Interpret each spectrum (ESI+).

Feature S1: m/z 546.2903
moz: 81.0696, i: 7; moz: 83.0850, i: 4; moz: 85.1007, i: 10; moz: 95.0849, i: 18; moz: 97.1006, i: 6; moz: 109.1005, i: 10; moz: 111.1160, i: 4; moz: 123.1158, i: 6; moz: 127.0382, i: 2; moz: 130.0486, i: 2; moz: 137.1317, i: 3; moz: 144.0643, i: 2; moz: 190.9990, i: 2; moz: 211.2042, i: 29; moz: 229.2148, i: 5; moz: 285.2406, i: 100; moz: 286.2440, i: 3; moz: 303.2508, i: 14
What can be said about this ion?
Tentatively the lipid SQMG 14:0 (C23H44O11S, [M+NH4]+). tR 5.8 min.
Assigned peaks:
303.2508 C17H35O4+
285.2406 C17H33O3+
229.2148 C14H29O2+
211.2042 C14H27O+
123.1158 C9H15+
111.1160 C8H15+
109.1005 C8H13+
97.1006 C7H13+
95.0849 C7H11+
85.1007 C6H13+
83.0850 C6H11+
81.0696 C6H9+

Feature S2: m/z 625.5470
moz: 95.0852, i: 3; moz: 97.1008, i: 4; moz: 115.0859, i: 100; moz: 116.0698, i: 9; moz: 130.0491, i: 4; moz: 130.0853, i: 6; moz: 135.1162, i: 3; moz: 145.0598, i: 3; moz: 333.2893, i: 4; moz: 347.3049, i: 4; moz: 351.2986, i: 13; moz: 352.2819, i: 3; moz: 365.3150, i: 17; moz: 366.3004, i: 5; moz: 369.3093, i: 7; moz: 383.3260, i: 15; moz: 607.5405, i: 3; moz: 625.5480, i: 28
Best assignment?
Ion C37H73N2O5+, likely [M+H]+ of C37H72N2O5; structure open. tR 5.8 min.
Assigned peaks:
625.5480 C37H73N2O5+ precursor
383.3260 C22H43N2O3+
369.3093 C21H41N2O3+
365.3150 C22H41N2O2+
351.2986 C21H39N2O2+
130.0853 C6H12NO2+
116.0698 C5H10NO2+
115.0859 C5H11N2O+
Possible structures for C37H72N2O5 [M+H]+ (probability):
Ornithine-containing lipid, CC(C)CCCCCCCCCCCC(=O)OC(CCCCCCCCCCCC(C)C)CC(=O)NC(CCCN)C(=O)O 14%
CCCCCCCCCCCCCCCC(=O)OC(CCCCCCCC)CCCCCCC(=O)NC(CCCN)C(=O)O 4%
none of these 82%

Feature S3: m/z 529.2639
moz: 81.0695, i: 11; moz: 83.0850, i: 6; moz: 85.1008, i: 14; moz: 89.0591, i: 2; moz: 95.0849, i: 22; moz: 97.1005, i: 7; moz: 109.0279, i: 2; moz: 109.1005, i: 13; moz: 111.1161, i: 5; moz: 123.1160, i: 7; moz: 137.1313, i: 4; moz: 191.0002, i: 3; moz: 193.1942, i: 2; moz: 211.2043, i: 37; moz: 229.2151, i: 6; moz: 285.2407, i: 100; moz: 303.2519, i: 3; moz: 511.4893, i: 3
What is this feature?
Probably SQMG 14:0, C23H44O11S, as [M+H]+. tR 5.8 min.
Assigned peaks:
285.2407 C17H33O3+
229.2151 C14H29O2+
211.2043 C14H27O+
137.1313 C10H17+
123.1160 C9H15+
111.1161 C8H15+
109.1005 C8H13+
97.1005 C7H13+
95.0849 C7H11+
85.1008 C6H13+
83.0850 C6H11+
81.0695 C6H9+

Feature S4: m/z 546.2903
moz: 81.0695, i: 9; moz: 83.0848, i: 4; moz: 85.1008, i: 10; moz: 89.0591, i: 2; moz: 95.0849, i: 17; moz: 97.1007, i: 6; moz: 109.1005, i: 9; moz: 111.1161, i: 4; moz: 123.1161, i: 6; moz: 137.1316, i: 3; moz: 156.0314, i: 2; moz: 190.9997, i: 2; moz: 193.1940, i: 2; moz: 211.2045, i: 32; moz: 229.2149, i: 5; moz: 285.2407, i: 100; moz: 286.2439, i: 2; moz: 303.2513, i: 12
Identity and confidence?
Tentatively the lipid SQMG 14:0 (C23H44O11S, [M+NH4]+). tR 5.9 min.
Assigned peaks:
303.2513 C17H35O4+
285.2407 C17H33O3+
229.2149 C14H29O2+
211.2045 C14H27O+
123.1161 C9H15+
111.1161 C8H15+
109.1005 C8H13+
97.1007 C7H13+
95.0849 C7H11+
85.1008 C6H13+
81.0695 C6H9+

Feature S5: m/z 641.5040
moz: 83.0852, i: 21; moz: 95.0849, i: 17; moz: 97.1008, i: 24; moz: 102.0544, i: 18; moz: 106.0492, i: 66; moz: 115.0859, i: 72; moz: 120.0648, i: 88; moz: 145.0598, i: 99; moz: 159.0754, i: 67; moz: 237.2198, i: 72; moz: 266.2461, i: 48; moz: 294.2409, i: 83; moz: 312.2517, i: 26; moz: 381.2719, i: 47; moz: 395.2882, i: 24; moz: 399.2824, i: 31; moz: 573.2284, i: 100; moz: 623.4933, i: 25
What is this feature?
Ion formula C36H69N2O7+; adduct and structure open. tR 5.9 min.
Assigned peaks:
623.4933 C36H67N2O6+ loss of H2O
399.2824 C21H39N2O5+
395.2882 C22H39N2O4+
381.2719 C21H37N2O4+
312.2517 C18H34NO3+
294.2409 C18H32NO2+
266.2461 C17H32NO+
237.2198 C16H29O+
159.0754 C6H11N2O3+
145.0598 C5H9N2O3+
120.0648 C4H10NO3+
115.0859 C5H11N2O+
106.0492 C3H8NO3+
102.0544 C4H8NO2+
97.1008 C7H13+
95.0849 C7H11+
83.0852 C6H11+

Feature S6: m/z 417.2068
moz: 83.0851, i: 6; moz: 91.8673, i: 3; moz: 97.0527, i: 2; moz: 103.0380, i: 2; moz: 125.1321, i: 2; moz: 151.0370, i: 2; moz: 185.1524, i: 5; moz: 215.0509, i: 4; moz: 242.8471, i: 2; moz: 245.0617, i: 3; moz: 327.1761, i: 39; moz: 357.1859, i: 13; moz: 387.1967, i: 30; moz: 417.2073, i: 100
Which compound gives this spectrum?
Ion C18H34NaO9+, likely [M+Na]+ of C18H34O9; structure open. This ion alone may not settle the call. tR 5.9 min.
Assigned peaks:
417.2073 C18H34NaO9+ precursor
387.1967 C17H32NaO8+ loss of CH2O
357.1859 C16H30NaO7+ loss of C2H4O2
327.1761 C15H28NaO6+ loss of C3H6O3
245.0617 C8H14NaO7+
215.0509 C7H12NaO6+
185.1524 C11H21O2+
125.1321 C9H17+
103.0380 C4H7O3+
83.0851 C6H11+

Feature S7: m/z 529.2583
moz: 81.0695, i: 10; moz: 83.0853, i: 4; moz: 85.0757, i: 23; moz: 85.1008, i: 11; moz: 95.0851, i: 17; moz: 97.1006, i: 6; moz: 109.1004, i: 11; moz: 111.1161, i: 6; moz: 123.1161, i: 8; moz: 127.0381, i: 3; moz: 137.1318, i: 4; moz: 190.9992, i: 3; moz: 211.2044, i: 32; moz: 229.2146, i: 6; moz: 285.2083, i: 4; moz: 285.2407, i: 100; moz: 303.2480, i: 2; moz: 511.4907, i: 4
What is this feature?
No confident match or formula. tR 5.9 min.

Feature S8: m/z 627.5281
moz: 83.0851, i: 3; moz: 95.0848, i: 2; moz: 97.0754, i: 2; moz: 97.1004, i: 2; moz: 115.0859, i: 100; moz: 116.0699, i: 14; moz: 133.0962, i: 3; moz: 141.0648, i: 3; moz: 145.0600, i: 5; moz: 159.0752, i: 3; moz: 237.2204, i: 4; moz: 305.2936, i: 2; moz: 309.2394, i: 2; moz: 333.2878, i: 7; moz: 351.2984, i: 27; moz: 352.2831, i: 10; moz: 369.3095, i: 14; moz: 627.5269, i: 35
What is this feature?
Ion C36H71N2O6+, likely [M+H]+ of C36H70N2O6; structure open. tR 5.9 min.
Assigned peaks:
627.5269 C36H71N2O6+ precursor
369.3095 C21H41N2O3+
352.2831 C21H38NO3+
351.2984 C21H39N2O2+
333.2878 C21H37N2O+
237.2204 C16H29O+
145.0600 C5H9N2O3+
116.0699 C5H10NO2+
115.0859 C5H11N2O+

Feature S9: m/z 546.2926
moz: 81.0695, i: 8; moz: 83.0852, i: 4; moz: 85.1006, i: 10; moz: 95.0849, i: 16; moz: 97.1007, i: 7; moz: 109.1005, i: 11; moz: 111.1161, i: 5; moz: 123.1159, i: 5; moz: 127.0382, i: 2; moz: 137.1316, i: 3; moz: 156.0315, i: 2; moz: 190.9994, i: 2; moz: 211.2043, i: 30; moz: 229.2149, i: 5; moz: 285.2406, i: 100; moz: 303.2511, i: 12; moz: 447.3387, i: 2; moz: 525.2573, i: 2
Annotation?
Tentatively the lipid SQMG 14:0 (C23H44O11S, [M+NH4]+). tR 5.9 min.
Assigned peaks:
303.2511 C17H35O4+
285.2406 C17H33O3+
229.2149 C14H29O2+
211.2043 C14H27O+
123.1159 C9H15+
111.1161 C8H15+
109.1005 C8H13+
97.1007 C7H13+
95.0849 C7H11+
85.1006 C6H13+
81.0695 C6H9+

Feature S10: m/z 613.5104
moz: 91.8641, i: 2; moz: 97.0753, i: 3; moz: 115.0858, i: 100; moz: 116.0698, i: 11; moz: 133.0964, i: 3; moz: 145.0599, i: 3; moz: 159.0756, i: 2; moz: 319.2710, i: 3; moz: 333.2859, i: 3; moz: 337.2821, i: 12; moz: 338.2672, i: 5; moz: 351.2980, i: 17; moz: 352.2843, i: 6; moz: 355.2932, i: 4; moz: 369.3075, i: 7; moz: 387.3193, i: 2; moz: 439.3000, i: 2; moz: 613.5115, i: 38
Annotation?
Ion C35H69N2O6+, likely [M+H]+ of C35H68N2O6; structure open. Likely class: Carboxylic acids and derivatives. A better scan would help confirm this. tR 5.9 min.
Assigned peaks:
613.5115 C35H69N2O6+ precursor
369.3075 C21H41N2O3+
355.2932 C20H39N2O3+
352.2843 C21H38NO3+
351.2980 C21H39N2O2+
338.2672 C20H36NO3+
337.2821 C20H37N2O2+
116.0698 C5H10NO2+
115.0858 C5H11N2O+
Possible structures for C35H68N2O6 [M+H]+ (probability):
CC(C)CCCCCCCCCC(O)CC(=O)OC(CCCCCCCCCC(C)C)CC(=O)NC(CCCN)C(=O)O (in silico) 12%
none of these 88%

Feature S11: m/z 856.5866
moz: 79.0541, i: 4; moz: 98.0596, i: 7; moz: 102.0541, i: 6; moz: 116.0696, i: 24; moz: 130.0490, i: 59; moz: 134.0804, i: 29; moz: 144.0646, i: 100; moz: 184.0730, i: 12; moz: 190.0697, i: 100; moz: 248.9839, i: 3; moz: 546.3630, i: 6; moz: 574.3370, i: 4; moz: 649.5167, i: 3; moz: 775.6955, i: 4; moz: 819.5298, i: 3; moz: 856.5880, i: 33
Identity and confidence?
Unknown. tR 5.9 min.

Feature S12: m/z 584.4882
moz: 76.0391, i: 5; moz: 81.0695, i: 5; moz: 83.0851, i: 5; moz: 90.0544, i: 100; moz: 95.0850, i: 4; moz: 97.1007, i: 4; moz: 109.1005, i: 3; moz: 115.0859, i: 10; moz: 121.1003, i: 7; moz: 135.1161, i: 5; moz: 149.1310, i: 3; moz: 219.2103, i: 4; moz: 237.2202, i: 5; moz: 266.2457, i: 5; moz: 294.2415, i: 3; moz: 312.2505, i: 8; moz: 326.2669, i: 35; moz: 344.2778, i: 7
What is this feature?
Ion formula probably C34H66NO6+. tR 5.9 min.
Assigned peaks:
344.2778 C19H38NO4+
326.2669 C19H36NO3+
312.2505 C18H34NO3+
266.2457 C17H32NO+
237.2202 C16H29O+
219.2103 C16H27+
135.1161 C10H15+
121.1003 C9H13+
97.1007 C7H13+
95.0850 C7H11+
90.0544 C3H8NO2+
83.0851 C6H11+
81.0695 C6H9+
76.0391 C2H6NO2+

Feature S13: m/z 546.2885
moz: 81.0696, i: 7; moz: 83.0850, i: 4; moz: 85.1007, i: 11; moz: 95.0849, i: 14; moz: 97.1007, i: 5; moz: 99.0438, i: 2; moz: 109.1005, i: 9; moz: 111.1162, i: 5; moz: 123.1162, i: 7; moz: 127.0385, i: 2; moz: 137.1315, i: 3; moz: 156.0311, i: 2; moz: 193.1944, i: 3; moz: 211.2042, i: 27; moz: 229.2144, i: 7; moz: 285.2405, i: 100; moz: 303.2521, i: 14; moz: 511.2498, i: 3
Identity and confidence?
Tentatively the lipid SQMG 14:0 (C23H44O11S, [M+NH4]+). tR 5.9 min.
Assigned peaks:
303.2521 C17H35O4+
285.2405 C17H33O3+
229.2144 C14H29O2+
211.2042 C14H27O+
123.1162 C9H15+
111.1162 C8H15+
109.1005 C8H13+
97.1007 C7H13+
95.0849 C7H11+
85.1007 C6H13+
83.0850 C6H11+
81.0696 C6H9+

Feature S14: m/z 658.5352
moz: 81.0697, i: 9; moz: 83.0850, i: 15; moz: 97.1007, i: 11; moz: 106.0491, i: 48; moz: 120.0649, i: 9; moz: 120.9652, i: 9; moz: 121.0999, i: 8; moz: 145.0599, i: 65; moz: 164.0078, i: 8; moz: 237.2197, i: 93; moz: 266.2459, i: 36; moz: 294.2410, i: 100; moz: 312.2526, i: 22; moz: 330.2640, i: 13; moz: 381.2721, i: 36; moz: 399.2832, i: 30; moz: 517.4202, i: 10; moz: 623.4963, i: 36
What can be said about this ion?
Tentatively CCCCCCCCCCCCCCCCCCC(=O)OC(CCCCC)CCCCCC(=O)NCC(=O)NC(CO)C(=O)O or a related isomer (C36H68N2O7, [M+NH4]+). tR 6.0 min.
Assigned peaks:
623.4963 C36H67N2O6+ loss of H2O + NH3
399.2832 C21H39N2O5+
330.2640 C21H34N2O+•
312.2526 C18H34NO3+
294.2410 C18H32NO2+
266.2459 C17H32NO+
237.2197 C16H29O+
145.0599 C5H9N2O3+
121.0999 C9H13+
120.0649 C4H10NO3+
106.0491 C3H8NO3+
97.1007 C7H13+
83.0850 C6H11+
81.0697 C6H9+

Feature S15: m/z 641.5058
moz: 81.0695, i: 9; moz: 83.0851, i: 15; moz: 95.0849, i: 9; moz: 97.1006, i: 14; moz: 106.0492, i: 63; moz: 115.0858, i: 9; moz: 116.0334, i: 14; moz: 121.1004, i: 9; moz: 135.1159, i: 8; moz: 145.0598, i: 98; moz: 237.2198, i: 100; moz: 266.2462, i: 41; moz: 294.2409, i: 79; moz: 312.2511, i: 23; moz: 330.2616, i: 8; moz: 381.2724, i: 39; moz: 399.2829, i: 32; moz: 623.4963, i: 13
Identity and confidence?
Ion C36H69N2O7+, likely [M+H]+ of C36H68N2O7; structure open. tR 6.0 min.
Assigned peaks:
623.4963 C36H67N2O6+ loss of H2O
399.2829 C21H39N2O5+
381.2724 C21H37N2O4+
330.2616 C18H36NO4+
312.2511 C18H34NO3+
294.2409 C18H32NO2+
266.2462 C17H32NO+
237.2198 C16H29O+
145.0598 C5H9N2O3+
135.1159 C10H15+
121.1004 C9H13+
116.0334 C4H6NO3+
115.0858 C5H11N2O+
106.0492 C3H8NO3+
97.1006 C7H13+
95.0849 C7H11+
83.0851 C6H11+
81.0695 C6H9+
Possible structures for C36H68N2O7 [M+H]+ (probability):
CC(C)CCCCCCCCCCCC(=O)OC(CCCCCCCCCCC(C)C)CC(=O)NCC(=O)NC(CO)C(=O)O 10%
Topostin D (D640), CCCCCCCCCCCCCC(CC(=O)NCC(=O)NC(CO)C(=O)O)OC(=O)CCCCCCCCCCCC(C)C 8%
none of these 82%

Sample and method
Mass spectrometer: Q Exactive
Study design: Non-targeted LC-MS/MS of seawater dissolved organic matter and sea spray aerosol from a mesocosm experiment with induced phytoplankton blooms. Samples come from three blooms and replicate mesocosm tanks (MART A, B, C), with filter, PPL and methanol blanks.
Run type: blank
Project: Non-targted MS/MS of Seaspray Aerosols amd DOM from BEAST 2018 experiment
Keywords: DOM, Seaspray, Aerosol
MassIVE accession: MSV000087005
